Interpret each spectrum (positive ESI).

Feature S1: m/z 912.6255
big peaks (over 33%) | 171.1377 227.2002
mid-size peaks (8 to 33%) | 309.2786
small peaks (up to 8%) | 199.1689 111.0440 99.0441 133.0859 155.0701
Ion formula probably C46H90NO16+. (p = 0.57). RT 24.0 min.
Peak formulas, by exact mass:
309.2786 C20H37O2+
227.2002 C14H27O2+
199.1689 C12H23O2+
171.1377 C10H19O2+

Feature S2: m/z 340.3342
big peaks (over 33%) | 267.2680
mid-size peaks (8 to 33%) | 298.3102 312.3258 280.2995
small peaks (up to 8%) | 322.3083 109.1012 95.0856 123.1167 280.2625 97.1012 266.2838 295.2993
By mass alone: 109.1012 C8H13+, 95.0856 C7H11+. Ranked ion formulas (unconfirmed): C20H42N3O+ 0.11. RT 25.0 min.

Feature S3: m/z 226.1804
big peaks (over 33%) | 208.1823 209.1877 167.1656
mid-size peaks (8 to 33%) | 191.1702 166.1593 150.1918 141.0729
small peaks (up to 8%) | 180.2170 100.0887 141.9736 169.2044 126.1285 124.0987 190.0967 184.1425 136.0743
Precursor loses C2H4O2 to 166.1593. By mass alone: 166.1593 C11H20N+. RT 27.1 min.

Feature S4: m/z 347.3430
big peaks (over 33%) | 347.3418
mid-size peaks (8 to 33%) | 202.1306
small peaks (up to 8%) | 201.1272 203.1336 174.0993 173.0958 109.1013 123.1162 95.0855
By mass alone: 123.1162 C9H15+, 109.1013 C8H13+, 95.0855 C7H11+. RT 28.7 min.

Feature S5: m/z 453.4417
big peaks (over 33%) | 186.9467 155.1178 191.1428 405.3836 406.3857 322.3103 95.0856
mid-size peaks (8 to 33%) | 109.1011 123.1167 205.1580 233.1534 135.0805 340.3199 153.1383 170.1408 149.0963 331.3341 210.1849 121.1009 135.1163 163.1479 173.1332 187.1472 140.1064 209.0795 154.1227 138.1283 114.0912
By mass alone: 173.1332 C13H17+, 163.1479 C12H19+, 153.1383 C9H17N2+, 138.1283 C9H16N+, 135.1163 C10H15+, 123.1167 C9H15+, 121.1009 C9H13+, 109.1011 C8H13+, 95.0856 C7H11+. RT 31.2 min.

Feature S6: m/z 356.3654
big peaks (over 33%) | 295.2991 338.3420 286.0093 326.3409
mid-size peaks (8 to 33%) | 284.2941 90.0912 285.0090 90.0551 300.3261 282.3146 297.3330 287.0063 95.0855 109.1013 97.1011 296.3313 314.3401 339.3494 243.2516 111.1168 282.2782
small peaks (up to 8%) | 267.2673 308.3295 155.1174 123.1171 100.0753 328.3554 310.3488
By mass alone: 123.1171 C9H15+, 111.1168 C8H15+, 109.1013 C8H13+, 97.1011 C7H13+, 95.0855 C7H11+, 90.0912 C4H12NO+, 90.0551 C3H8NO2+. RT 32.2 min.

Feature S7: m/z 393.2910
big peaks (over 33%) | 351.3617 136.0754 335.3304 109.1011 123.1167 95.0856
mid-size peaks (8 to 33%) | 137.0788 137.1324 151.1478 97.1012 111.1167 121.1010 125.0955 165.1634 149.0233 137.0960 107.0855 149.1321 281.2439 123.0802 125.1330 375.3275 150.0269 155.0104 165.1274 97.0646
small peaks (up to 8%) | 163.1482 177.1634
By mass alone: 165.1634 C12H21+, 163.1482 C12H19+, 151.1478 C11H19+, 149.1321 C11H17+, 137.1324 C10H17+, 125.1330 C9H17+, 123.1167 C9H15+, 121.1010 C9H13+, 111.1167 C8H15+, 109.1011 C8H13+, 107.0855 C8H11+, 97.1012 C7H13+, 95.0856 C7H11+. RT 32.2 min.

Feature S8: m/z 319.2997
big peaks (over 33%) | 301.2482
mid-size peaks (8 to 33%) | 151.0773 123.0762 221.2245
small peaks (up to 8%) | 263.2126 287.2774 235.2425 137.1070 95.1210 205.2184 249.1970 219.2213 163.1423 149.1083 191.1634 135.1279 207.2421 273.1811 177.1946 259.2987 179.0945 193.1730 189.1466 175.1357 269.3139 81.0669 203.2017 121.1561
The ion is C22H39O+. A better scan would help confirm this. Much of the strong signal is not assigned to this ion. RT 32.3 min.

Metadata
Organism or sample type: Homo sapiens
MS platform: LTQ Orbitrap Velos
Treatment: icMERS-CoV infection
Method: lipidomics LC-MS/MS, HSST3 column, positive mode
Time: 48 h
Material: primary lung fibroblasts
Data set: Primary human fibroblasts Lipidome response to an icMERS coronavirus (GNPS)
